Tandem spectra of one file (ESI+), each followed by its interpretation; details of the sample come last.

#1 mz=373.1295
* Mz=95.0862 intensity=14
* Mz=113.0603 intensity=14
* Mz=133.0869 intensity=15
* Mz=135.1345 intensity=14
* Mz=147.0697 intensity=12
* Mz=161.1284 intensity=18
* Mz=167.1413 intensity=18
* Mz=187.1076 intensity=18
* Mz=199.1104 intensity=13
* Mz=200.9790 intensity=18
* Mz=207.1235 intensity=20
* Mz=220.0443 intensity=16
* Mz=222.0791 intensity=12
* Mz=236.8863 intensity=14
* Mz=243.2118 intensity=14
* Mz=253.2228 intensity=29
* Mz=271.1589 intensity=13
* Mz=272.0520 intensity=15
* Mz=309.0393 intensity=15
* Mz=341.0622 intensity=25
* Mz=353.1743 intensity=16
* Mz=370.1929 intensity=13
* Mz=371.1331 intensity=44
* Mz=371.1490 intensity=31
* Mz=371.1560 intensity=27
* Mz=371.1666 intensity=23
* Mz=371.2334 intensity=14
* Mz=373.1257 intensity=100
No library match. Formula: undetermined. Fragments with one fitting formula: 95.0862 C7H11+. RT 16.2 min.

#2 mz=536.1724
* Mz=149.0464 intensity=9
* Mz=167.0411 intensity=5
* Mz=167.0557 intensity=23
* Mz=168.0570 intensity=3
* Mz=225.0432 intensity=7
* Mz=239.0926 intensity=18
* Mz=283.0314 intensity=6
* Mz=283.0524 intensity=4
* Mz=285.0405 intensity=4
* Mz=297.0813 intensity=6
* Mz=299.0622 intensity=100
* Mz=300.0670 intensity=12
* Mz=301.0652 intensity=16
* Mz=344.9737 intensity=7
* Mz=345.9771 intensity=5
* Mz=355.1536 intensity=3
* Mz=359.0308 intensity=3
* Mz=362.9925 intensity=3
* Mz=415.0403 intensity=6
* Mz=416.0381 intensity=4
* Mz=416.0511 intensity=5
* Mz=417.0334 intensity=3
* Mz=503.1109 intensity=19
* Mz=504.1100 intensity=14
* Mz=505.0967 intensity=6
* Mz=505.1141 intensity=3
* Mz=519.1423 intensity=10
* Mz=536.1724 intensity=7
Likely siloxane background ion. Confidence 0.95. RT 16.2 min.

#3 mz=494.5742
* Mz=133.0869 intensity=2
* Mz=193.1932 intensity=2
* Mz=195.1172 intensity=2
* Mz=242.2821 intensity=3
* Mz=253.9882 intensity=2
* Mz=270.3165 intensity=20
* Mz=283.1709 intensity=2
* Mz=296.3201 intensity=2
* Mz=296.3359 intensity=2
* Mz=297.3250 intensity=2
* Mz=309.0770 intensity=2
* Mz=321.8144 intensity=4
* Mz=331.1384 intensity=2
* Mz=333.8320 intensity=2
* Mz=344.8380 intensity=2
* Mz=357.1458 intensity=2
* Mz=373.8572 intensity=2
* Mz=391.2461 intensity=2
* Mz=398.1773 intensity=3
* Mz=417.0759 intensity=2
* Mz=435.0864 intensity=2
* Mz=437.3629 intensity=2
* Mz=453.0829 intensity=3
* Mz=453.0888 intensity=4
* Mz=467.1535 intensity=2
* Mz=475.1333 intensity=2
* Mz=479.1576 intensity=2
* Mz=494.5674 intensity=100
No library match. Tentative formulas, best first: C34H72N+ (31% of fragment height). RT 16.3 min.

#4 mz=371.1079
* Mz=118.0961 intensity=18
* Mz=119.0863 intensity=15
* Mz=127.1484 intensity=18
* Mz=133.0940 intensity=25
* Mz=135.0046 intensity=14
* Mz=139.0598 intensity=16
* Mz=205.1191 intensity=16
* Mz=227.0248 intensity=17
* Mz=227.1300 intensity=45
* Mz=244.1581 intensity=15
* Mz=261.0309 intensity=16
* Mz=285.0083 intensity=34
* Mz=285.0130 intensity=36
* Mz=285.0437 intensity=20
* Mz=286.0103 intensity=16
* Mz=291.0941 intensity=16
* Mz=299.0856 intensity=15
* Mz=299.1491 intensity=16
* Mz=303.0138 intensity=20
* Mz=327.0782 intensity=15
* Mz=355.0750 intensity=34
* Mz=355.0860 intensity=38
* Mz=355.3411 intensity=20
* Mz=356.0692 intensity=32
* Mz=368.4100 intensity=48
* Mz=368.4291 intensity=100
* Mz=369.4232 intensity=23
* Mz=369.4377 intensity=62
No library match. Formula: undetermined. Fragments with one fitting formula: 127.1484 C9H19+, 118.0961 C4H12N3O+. RT 16.3 min.

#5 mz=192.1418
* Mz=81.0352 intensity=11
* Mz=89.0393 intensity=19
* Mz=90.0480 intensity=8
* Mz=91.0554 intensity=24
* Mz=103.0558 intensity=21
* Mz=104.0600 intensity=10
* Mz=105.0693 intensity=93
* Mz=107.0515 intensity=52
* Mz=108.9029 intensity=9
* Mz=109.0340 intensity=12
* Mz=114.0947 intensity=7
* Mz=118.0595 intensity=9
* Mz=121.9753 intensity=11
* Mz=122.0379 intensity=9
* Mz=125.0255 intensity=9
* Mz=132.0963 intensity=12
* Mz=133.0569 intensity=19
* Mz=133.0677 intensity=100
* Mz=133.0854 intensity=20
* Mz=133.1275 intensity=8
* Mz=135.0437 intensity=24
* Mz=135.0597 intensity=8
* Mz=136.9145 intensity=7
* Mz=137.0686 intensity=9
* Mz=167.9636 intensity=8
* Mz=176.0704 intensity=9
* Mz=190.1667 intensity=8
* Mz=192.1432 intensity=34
Tentative composition C12H18NO+. Some main peaks are unassigned, so the spectrum may be mixed. RT 16.4 min.

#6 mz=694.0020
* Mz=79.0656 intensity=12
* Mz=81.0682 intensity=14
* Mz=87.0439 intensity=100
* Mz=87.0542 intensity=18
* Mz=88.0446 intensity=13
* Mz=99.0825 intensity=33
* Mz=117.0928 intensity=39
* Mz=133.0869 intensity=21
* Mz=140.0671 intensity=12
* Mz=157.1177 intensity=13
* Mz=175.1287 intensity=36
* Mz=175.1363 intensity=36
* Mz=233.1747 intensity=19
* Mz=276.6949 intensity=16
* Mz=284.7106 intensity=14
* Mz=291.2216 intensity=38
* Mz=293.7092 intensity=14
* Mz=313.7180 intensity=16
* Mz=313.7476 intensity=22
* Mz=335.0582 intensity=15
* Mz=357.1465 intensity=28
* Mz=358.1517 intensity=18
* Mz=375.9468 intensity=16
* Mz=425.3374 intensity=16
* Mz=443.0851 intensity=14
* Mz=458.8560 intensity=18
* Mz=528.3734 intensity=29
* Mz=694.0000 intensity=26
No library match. Formula: undetermined. Fragments with one fitting formula: 117.0928 C6H13O2+, 87.0542 C3H7N2O+, 87.0439 C4H7O2+. RT 16.4 min.

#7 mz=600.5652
* Mz=153.1670 intensity=5
* Mz=199.1299 intensity=5
* Mz=252.2715 intensity=12 ion=C17H34N+
* Mz=253.2738 intensity=6
* Mz=254.2917 intensity=8
* Mz=260.0868 intensity=7
* Mz=262.2120 intensity=7
* Mz=264.2663 intensity=33 ion=C18H34N+
* Mz=282.2814 intensity=60 ion=C18H36NO+
* Mz=283.2893 intensity=7
* Mz=300.2701 intensity=6 ion=C21H34N+
* Mz=300.3046 intensity=8
* Mz=327.0920 intensity=6
* Mz=337.2833 intensity=7
* Mz=391.2461 intensity=6
* Mz=394.0733 intensity=5
* Mz=399.0921 intensity=7
* Mz=415.2458 intensity=14
* Mz=457.1144 intensity=7
* Mz=459.1184 intensity=5
* Mz=490.1236 intensity=6
* Mz=547.5094 intensity=7 ion=C36H67O3+
* Mz=564.5432 intensity=6
* Mz=582.5484 intensity=39 ion=C36H72NO4+
* Mz=582.6090 intensity=6
* Mz=583.5525 intensity=25
* Mz=584.5475 intensity=7
* Mz=600.5618 intensity=100 ion=C36H74NO5+ (precursor)
Tentative composition C36H74NO5+. Confidence 0.57. RT 16.5 min.

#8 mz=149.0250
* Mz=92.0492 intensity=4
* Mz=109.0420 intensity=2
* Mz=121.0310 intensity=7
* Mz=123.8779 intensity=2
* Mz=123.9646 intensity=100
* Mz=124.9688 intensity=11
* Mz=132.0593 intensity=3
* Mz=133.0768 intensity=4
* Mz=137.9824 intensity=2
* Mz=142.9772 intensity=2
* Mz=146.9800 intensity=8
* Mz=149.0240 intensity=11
Likely inorganic or metal-containing ion. Confidence 0.80. RT 16.6 min.
